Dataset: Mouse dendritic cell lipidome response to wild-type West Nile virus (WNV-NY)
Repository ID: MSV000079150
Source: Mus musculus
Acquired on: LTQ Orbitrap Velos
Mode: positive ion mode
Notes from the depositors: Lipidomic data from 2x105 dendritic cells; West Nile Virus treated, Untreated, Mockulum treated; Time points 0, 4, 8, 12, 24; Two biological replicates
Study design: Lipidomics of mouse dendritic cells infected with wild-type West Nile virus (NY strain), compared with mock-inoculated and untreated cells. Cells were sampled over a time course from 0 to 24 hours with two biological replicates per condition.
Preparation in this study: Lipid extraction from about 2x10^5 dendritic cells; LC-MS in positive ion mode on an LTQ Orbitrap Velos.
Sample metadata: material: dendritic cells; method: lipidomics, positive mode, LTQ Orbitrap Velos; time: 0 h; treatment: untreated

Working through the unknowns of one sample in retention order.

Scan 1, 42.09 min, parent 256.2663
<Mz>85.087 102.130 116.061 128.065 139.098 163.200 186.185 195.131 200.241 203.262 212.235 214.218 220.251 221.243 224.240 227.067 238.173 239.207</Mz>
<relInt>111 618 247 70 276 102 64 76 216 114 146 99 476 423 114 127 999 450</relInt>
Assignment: Ion formula probably C16H34NO+. This scan alone may not settle the call.

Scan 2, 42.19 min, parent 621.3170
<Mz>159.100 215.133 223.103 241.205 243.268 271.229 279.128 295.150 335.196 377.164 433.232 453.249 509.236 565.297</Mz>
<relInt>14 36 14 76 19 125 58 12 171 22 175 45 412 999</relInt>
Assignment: Ion formula C33H51O7P2+; adduct and structure open. This scan alone may not settle the call.

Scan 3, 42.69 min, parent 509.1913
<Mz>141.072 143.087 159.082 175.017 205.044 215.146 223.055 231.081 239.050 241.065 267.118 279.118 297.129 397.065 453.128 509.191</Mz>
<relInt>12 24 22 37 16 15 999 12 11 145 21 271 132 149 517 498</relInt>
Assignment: Likely metal adduct ion. (p = 0.66)

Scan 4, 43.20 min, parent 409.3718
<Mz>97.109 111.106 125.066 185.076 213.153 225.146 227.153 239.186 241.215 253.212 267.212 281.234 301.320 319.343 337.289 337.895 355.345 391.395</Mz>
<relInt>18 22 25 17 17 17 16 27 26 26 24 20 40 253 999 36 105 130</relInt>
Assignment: Ion formula C26H49O3+; adduct and structure open. This scan alone may not settle the call. Some main peaks are unassigned, so the spectrum may be mixed.

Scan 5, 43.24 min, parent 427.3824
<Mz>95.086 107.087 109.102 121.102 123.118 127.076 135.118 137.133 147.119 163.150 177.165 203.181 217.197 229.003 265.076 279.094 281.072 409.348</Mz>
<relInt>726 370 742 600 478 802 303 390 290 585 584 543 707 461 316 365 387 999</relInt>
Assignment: Ion formula probably C26H51O4+. This ion alone may not settle the call. (p = 0.77).
Peaks:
  95.086 C7H11+
  107.087 C8H11+
  109.102 C8H13+
  121.102 C9H13+
  123.118 C9H15+
  127.076 C7H11O2+
  135.118 C10H15+
  137.133 C10H17+
  147.119 C11H15+
  163.150 C12H19+
  177.165 C13H21+
  203.181 C15H23+
  217.197 C16H25+

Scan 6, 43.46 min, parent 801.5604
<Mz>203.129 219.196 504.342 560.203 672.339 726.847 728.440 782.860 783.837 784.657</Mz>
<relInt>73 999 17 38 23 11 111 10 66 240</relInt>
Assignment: Ion formula probably C48H73N4O6+. This ion alone may not settle the call. (p = 0.74)

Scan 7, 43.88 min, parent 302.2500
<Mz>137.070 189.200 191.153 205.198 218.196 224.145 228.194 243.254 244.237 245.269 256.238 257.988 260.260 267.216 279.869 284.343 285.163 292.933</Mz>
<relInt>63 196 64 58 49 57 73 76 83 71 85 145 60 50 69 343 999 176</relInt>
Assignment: Ion formula probably C18H33NNaO+. This ion alone may not settle the call. Some main peaks are unassigned, so the spectrum may be mixed.

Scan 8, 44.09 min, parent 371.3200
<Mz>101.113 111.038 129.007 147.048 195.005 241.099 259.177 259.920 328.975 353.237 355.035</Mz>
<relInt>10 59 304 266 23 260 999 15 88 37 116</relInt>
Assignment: Ion formula C22H43O4+; adduct and structure open. This scan alone may not settle the call. Some main peaks are unassigned, so the spectrum may be mixed.

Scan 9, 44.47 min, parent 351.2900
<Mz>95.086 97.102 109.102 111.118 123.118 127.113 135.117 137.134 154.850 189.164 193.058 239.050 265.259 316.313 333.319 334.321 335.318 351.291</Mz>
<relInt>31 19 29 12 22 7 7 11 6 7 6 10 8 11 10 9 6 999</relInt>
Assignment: Ion formula probably C20H40NaO3+. (p = 0.54).
Peaks:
  95.086 C7H11+
  97.102 C7H13+
  109.102 C8H13+
  111.118 C8H15+
  123.118 C9H15+
  127.113 C8H15O+
  137.134 C10H17+
  351.291 C20H40NaO3+ precursor
Structure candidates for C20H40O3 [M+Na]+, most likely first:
  Glycol stearate, CCCCCCCCCCCCCCCCCC(=O)OCCO (35%)
  none of these (65%)

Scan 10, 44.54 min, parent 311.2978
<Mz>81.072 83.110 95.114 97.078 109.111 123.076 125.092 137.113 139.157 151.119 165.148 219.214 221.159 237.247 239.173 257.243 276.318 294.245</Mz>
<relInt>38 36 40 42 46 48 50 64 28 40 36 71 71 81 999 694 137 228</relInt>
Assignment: Ion formula C20H39O2+; adduct and structure open. This scan alone may not settle the call. Some main peaks are unassigned, so the spectrum may be mixed.

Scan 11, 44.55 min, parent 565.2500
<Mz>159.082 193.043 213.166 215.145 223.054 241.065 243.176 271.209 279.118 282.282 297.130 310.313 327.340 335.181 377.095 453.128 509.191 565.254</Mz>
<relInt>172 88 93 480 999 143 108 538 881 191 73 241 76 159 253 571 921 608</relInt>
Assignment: Ion formula probably C29H43O7P2+. (p = 0.58).
Peaks:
  159.082 C11H11O+
  213.166 C16H21+
  215.145 C15H19O+
  243.176 C17H23O+
  271.209 C19H27O+
  377.095 C15H23O7P2+ (loss of C14H20)
  453.128 C21H27O7P2+ (loss of C8H16)
  509.191 C25H35O7P2+ (loss of C4H8)
  565.254 C29H43O7P2+ precursor

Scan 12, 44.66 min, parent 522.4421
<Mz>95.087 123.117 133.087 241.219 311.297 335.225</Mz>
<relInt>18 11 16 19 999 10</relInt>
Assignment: Ion formula C28H60NO7+; adduct and structure open.

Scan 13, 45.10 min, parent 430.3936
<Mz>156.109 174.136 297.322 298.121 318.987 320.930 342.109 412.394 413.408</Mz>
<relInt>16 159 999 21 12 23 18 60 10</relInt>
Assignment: Ion formula C25H52NO4+; adduct and structure open. This scan alone may not settle the call. (p = 0.97).
Peaks:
  297.322 C20H41O+ (loss of C5H11NO3)

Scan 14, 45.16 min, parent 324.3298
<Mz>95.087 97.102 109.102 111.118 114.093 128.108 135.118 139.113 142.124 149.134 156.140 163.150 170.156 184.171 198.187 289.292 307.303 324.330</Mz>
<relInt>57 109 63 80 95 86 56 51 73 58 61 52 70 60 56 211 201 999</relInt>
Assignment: Tentatively the lipid FA 21:1 amide (C21H41NO, [M+H]+). (p = 0.58).
Peaks:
  95.087 C7H11+
  97.102 C7H13+
  109.102 C8H13+
  111.118 C8H15+
  114.093 C6H12NO+
  128.108 C7H14NO+ (loss of C14H28)
  135.118 C10H15+ (loss of C11H27NO)
  139.113 C9H15O+ (loss of C12H27N)
  142.124 C8H16NO+ (loss of C13H26)
  149.134 C11H17+ (loss of C10H25NO)
  156.140 C9H18NO+ (loss of C12H24)
  163.150 C12H19+ (loss of C9H23NO)
  170.156 C10H20NO+ (loss of C11H22)
  184.171 C11H22NO+ (loss of C10H20)
  198.187 C12H24NO+ (loss of C9H18)
  289.292 C21H37+ (loss of H2O + NH3)
  307.303 C21H39O+ (loss of NH3)
  324.330 C21H42NO+ precursor

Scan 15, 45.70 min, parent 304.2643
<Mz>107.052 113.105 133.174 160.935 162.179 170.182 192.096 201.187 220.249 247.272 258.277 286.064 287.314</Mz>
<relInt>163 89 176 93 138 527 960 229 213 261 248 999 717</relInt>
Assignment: Ion formula C18H35NNaO+; adduct and structure open. This ion alone may not settle the call. Some main peaks are unassigned, so the spectrum may be mixed.

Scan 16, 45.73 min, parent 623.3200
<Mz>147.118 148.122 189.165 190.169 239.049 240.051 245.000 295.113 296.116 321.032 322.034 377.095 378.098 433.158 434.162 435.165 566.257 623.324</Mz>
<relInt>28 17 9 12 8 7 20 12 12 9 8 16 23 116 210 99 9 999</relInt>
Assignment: Ion formula probably C33H51O7P2+. What was isolated is the M+2 isotope of that ion. (p = 0.62)

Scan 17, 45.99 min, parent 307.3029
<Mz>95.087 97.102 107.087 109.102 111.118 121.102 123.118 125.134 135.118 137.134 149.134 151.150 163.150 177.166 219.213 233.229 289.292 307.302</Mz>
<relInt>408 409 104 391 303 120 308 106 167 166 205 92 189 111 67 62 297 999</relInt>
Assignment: Tentatively the lipid FA 21:1 (C21H40O2, [M+H-H2O]+). (p = 0.52).
Peaks:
  95.087 C7H11+
  97.102 C7H13+
  107.087 C8H11+
  109.102 C8H13+ (loss of C13H26O)
  111.118 C8H15+ (loss of C13H24O)
  121.102 C9H13+ (loss of C12H26O)
  123.118 C9H15+ (loss of C12H24O)
  125.134 C9H17+ (loss of C12H22O)
  135.118 C10H15+ (loss of C11H24O)
  137.134 C10H17+ (loss of C11H22O)
  149.134 C11H17+ (loss of C10H22O)
  151.150 C11H19+ (loss of C10H20O)
  163.150 C12H19+ (loss of C9H20O)
  177.166 C13H21+ (loss of C8H18O)
  219.213 C16H27+ (loss of C5H12O)
  233.229 C17H29+ (loss of C4H10O)
  289.292 C21H37+ (loss of H2O)
  307.302 C21H39O+ precursor

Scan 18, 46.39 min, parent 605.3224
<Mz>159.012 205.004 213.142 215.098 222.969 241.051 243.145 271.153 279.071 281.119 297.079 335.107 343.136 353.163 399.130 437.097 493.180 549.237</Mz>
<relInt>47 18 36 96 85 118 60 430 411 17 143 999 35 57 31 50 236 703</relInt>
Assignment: Ion formula C33H51O6P2+; adduct and structure open. This scan alone may not settle the call.

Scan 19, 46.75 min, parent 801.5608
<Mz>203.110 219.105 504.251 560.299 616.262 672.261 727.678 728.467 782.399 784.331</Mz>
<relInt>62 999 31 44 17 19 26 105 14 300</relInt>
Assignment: Ion formula probably C48H73N4O6+. This ion alone may not settle the call. (p = 0.68).
Peaks:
  203.110 C13H15O2+
  219.105 C13H15O3+
  728.467 C44H62N3O6+ (loss of C4H11N)

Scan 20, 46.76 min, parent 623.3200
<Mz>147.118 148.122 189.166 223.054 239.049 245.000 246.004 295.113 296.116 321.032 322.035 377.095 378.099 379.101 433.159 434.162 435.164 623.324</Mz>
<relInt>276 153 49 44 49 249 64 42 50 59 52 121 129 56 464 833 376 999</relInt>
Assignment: Ion formula probably C33H51O7P2+. What was isolated is the M+2 isotope of that ion. (p = 0.67)

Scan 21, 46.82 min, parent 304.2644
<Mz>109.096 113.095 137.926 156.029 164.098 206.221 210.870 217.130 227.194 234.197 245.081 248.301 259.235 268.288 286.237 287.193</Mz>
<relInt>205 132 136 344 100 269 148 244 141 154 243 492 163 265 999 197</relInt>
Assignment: Ion formula C18H35NNaO+; adduct and structure open. This ion alone may not settle the call.

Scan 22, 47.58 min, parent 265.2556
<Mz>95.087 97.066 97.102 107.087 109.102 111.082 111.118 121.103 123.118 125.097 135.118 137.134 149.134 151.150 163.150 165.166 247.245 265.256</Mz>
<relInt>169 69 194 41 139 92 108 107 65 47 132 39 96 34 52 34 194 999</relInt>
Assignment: Ion formula probably C18H33O+. (p = 0.80).
Peaks:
  95.087 C7H11+ (loss of C11H22O)
  97.066 C6H9O+ (loss of C12H24)
  97.102 C7H13+ (loss of C11H20O)
  107.087 C8H11+ (loss of C10H22O)
  109.102 C8H13+ (loss of C10H20O)
  111.082 C7H11O+ (loss of C11H22)
  111.118 C8H15+ (loss of C10H18O)
  121.103 C9H13+ (loss of C9H20O)
  123.118 C9H15+ (loss of C9H18O)
  125.097 C8H13O+ (loss of C10H20)
  135.118 C10H15+ (loss of C8H18O)
  137.134 C10H17+ (loss of C8H16O)
  149.134 C11H17+ (loss of C7H16O)
  151.150 C11H19+ (loss of C7H14O)
  163.150 C12H19+ (loss of C6H14O)
  165.166 C12H21+ (loss of C6H12O)
  247.245 C18H31+ (loss of H2O)
  265.256 C18H33O+ precursor

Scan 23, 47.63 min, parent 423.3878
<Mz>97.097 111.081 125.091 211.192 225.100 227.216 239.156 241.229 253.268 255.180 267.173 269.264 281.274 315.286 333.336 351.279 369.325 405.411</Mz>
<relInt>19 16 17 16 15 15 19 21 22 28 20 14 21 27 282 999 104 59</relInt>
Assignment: Ion formula probably C27H51O3+. This scan alone may not settle the call. Some main peaks are unassigned, so the spectrum may be mixed.

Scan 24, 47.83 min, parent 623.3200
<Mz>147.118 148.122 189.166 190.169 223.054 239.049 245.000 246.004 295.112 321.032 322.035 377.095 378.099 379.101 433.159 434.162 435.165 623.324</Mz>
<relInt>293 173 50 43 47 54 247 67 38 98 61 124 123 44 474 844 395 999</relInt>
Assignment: Ion formula probably C33H51O7P2+. What was isolated is the M+2 isotope of that ion. (p = 0.53)

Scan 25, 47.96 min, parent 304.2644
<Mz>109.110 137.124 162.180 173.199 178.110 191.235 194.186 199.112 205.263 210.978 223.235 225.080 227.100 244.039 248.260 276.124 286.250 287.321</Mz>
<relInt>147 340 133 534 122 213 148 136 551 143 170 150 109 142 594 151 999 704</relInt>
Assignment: Ion formula C18H35NNaO+; adduct and structure open. This ion alone may not settle the call.
